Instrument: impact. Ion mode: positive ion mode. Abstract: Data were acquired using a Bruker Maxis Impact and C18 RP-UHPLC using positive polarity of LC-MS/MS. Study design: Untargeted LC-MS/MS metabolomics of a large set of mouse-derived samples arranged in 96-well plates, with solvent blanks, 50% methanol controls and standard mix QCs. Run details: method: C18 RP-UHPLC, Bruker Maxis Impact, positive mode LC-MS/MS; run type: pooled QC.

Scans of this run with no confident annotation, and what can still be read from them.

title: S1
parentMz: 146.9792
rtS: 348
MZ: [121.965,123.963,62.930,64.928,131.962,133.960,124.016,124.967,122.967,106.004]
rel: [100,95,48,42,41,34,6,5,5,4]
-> Likely inorganic or metal-containing ion. Confidence 0.80.

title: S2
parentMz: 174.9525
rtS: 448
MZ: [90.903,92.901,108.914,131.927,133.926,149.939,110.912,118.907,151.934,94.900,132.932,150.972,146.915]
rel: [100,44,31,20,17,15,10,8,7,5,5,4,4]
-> Likely inorganic or metal-containing ion. Confidence 0.80.

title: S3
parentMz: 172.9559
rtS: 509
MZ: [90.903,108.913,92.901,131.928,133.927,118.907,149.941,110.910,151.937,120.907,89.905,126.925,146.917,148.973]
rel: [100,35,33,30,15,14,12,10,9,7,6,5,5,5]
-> Likely inorganic or metal-containing ion. Confidence 0.80.

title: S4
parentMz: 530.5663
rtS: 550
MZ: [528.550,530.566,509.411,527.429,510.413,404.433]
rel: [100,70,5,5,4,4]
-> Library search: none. Ranked ion formulas (unconfirmed): C37H72N+ (54% of fragment height).

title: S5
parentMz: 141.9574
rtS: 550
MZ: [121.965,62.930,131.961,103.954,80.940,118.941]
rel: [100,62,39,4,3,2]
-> Likely inorganic or metal-containing ion. Confidence 0.80.

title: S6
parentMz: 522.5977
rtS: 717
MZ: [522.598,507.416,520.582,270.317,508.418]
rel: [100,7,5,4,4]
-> Ion formula C36H76N+; adduct and structure open.
